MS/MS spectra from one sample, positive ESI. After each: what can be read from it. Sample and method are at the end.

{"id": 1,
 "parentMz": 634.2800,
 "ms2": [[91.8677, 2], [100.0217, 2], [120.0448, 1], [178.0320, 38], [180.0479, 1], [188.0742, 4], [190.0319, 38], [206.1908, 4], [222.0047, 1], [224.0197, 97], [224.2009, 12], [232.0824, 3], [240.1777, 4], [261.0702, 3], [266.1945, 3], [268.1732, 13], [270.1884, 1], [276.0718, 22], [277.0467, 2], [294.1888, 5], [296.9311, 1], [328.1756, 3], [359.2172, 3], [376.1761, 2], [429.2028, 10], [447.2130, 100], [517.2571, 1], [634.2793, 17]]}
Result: Ranked ion formulas (unconfirmed): C31H44N3O9S+ (100% of fragment height). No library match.

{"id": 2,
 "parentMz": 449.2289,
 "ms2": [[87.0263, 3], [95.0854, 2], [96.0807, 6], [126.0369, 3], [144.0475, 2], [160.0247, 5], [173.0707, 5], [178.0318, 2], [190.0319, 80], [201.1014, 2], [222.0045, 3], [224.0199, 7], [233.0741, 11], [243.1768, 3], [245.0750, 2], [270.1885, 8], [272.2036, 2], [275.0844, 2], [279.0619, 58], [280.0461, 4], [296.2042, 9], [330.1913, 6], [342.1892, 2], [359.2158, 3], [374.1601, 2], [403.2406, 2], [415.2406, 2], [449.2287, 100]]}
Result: Ranked ion formulas (unconfirmed): C24H37N2O2S2+ (100% of fragment height). If right, neutral C24H36N2O2S2, [M+H]+. Under C24H37N2O2S2+: peaks explained: 330.1913 C17H32NOS2+, 296.2042 C17H30NOS+, 280.0461 C13H14NO2S2+, 279.0619 C13H15N2OS2+, 270.1885 C15H28NOS+, 243.1768 C14H27OS+, 233.0741 C12H13N2OS+, 224.0199 C10H10NOS2+, 190.0319 C10H8NOS+, 173.0707 C10H9N2O+, 160.0247 C6H10NS2+, 96.0807 C6H10N+. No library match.

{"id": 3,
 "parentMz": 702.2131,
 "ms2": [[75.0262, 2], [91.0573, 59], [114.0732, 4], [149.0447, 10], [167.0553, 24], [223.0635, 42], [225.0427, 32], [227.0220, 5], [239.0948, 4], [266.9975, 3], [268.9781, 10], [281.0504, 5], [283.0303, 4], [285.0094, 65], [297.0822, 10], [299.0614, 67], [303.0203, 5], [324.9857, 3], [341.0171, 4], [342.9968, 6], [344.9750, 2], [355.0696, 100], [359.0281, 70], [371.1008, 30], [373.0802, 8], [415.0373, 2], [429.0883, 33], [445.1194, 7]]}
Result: Likely siloxane background ion. Estimated probability 0.95.

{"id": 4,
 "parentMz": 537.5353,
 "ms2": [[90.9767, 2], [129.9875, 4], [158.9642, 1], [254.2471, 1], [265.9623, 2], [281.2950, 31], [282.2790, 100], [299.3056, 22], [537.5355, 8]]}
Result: [M+H]+ of C34H68N2O2; probably N-[2-(hexadecanoylamino)ethyl]hexadecanamide, CCCCCCCCCCCCCCCC(=O)NCCNC(=O)CCCCCCCCCCCCCCC or a near isomer. Likely class: Fatty Acyls. Estimated probability 0.73.
Peak formulas, by exact mass: 537.5355 C34H69N2O2+ (precursor) | 299.3056 C18H39N2O+ | 282.2790 C18H36NO+ | 281.2950 C18H37N2+
Ranked candidates for C34H68N2O2 [M+H]+: N-[2-(hexadecanoylamino)ethyl]hexadecanamide, CCCCCCCCCCCCCCCC(=O)NCCNC(=O)CCCCCCCCCCCCCCC: 0.73 | 2-hexyl-N-[2-(2-hexyldecanoylamino)ethyl]decanamide, CCCCCCCCC(CCCCCC)C(=O)NCCNC(=O)C(CCCCCC)CCCCCCCC: 0.04 | none of these: 0.23

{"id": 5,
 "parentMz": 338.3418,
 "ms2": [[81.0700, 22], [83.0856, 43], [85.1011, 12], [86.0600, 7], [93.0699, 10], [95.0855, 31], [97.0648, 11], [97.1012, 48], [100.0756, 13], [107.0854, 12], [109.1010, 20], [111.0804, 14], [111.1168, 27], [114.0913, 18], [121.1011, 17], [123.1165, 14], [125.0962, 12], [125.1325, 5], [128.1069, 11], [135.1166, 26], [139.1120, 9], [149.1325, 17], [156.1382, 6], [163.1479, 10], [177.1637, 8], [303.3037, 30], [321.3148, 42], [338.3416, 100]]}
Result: C22H44NO+; most likely C22H43NO as [M+H]+. No structure assigned. Likely class: Fatty Acyls. Estimated probability 0.98.
Peak formulas, by exact mass: 338.3416 C22H44NO+ (precursor) | 321.3148 C22H41O+ loss of NH3 | 303.3037 C22H39+ loss of H2O + NH3 | 177.1637 C13H21+ | 163.1479 C12H19+ | 156.1382 C9H18NO+ | 149.1325 C11H17+ | 139.1120 C9H15O+ | 135.1166 C10H15+ | 128.1069 C7H14NO+ | 125.1325 C9H17+ | 125.0962 C8H13O+ | 123.1165 C9H15+ | 121.1011 C9H13+ | 114.0913 C6H12NO+ | 111.1168 C8H15+ | 111.0804 C7H11O+ | 109.1010 C8H13+ | 107.0854 C8H11+ | 100.0756 C5H10NO+ | 97.1012 C7H13+ | 97.0648 C6H9O+ | 95.0855 C7H11+ | 93.0699 C7H9+ | 86.0600 C4H8NO+ | 85.1011 C6H13+ | 83.0856 C6H11+ | 81.0700 C6H9+

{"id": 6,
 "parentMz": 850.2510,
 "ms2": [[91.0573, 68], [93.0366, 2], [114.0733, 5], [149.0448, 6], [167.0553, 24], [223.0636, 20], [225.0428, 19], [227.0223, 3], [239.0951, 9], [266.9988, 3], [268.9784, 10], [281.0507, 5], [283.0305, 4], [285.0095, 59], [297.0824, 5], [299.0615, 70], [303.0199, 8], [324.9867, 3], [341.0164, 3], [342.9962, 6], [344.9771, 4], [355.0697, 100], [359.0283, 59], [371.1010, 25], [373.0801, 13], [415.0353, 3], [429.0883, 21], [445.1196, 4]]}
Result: Likely siloxane background ion. Estimated probability 0.95.

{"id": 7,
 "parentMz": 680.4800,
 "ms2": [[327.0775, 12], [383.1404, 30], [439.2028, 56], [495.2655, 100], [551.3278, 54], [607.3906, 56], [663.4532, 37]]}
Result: [M+NH4]+ of C42H63O4P, probably Tris(2,4-di-tert-butylphenyl)phosphate, CC(C)(C)c1ccc(OP(=O)(Oc2ccc(C(C)(C)C)cc2C(C)(C)C)Oc2ccc(C(C)(C)C)cc2C(C)(C)C)c(C(C)(C)C)c1. Likely class: Organic phosphoric acids and derivatives. Estimated probability 0.84.
Peak formulas, by exact mass: 663.4532 C42H64O4P+ loss of NH3 | 607.3906 C38H56O4P+ loss of C4H11N | 551.3278 C34H48O4P+ | 495.2655 C30H40O4P+ | 439.2028 C26H32O4P+ | 383.1404 C22H24O4P+ | 327.0775 C18H16O4P+
Ranked candidates for C42H63O4P [M+NH4]+: Tris(2,4-di-tert-butylphenyl)phosphate, CC(C)(C)c1ccc(OP(=O)(Oc2ccc(C(C)(C)C)cc2C(C)(C)C)Oc2ccc(C(C)(C)C)cc2C(C)(C)C)c(C(C)(C)C)c1: 0.84 | none of these: 0.16

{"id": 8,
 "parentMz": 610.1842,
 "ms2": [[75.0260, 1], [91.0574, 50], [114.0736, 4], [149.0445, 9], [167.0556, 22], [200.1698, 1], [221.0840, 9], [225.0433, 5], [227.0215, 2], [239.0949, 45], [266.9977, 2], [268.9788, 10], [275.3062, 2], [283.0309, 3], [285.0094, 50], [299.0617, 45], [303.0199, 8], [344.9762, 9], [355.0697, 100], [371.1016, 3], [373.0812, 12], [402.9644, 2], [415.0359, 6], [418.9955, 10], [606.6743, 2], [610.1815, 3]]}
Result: Likely siloxane background ion. Estimated probability 0.95.

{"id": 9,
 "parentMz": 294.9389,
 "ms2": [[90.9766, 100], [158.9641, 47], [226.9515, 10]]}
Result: Likely inorganic or metal-containing ion. Estimated probability 0.80.

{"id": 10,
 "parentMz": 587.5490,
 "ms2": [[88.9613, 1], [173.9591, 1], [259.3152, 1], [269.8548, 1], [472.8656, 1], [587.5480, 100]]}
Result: Likely inorganic or metal-containing ion. Estimated probability 0.65.

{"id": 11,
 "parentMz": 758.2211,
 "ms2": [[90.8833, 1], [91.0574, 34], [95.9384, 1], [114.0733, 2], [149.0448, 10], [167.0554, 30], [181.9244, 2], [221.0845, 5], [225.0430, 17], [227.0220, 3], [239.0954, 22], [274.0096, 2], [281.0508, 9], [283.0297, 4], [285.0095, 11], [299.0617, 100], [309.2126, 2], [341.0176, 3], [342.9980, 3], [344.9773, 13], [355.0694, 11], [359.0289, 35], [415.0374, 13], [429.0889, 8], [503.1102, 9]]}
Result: Likely siloxane background ion. Estimated probability 0.95.

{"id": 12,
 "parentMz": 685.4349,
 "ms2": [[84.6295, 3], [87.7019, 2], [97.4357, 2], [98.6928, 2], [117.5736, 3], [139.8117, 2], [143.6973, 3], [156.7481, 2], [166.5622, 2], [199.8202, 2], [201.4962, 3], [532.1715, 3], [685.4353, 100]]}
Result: Ion formula C42H63NaO4P+; adduct and structure open. Another ion of the same compound would help confirm this.

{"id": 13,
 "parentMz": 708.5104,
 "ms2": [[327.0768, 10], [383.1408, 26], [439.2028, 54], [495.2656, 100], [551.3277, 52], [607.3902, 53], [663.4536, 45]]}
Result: Losses from the precursor: C2H7N to 663.4536. Ranked ion formulas (unconfirmed): C46H66N3O3+ (100% of fragment height). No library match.

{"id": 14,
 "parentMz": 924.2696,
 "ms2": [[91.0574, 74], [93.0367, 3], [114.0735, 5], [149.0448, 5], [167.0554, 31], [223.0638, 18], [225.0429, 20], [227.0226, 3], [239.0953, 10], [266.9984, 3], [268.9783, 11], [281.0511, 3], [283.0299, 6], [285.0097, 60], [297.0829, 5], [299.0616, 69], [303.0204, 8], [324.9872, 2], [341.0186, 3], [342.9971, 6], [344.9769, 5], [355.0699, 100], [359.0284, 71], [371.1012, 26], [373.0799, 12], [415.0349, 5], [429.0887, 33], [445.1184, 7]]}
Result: Likely siloxane background ion. Estimated probability 0.95.

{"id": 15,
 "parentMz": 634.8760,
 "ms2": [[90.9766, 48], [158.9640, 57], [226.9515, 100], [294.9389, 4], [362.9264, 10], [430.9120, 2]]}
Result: Likely inorganic or metal-containing ion. Estimated probability 0.80.

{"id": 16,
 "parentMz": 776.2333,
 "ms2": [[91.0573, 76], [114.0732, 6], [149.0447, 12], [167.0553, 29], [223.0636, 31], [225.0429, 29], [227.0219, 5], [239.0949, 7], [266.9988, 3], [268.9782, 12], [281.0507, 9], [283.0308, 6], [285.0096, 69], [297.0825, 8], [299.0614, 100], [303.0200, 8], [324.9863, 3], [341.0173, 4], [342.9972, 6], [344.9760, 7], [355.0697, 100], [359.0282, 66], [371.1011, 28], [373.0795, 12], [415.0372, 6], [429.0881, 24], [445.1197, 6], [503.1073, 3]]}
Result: Likely siloxane background ion. Estimated probability 0.95.

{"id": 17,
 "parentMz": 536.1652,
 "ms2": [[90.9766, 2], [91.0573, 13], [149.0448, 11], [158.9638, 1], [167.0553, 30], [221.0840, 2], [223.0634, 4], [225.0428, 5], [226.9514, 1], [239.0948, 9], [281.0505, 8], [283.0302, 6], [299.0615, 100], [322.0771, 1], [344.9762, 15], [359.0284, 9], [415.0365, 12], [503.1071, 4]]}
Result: Likely siloxane background ion. Estimated probability 0.95.

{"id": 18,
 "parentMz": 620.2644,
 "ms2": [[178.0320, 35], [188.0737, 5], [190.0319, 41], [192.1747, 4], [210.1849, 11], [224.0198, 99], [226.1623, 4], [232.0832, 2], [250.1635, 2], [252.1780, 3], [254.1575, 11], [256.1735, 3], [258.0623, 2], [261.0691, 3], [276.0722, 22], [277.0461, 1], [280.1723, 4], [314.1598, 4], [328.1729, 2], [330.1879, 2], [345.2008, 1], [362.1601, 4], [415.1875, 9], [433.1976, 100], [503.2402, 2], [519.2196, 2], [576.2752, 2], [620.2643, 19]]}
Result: Ranked ion formulas (unconfirmed): C30H42N3O9S+ (98% of fragment height). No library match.

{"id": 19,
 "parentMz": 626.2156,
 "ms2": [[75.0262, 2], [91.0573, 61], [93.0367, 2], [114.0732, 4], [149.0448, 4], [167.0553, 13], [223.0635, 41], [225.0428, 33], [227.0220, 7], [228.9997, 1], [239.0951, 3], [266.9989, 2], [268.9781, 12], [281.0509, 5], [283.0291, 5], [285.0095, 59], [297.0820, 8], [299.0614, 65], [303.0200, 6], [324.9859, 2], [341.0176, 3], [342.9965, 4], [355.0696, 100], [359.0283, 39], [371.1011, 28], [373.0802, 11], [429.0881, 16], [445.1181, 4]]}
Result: Likely siloxane background ion. Estimated probability 0.95.
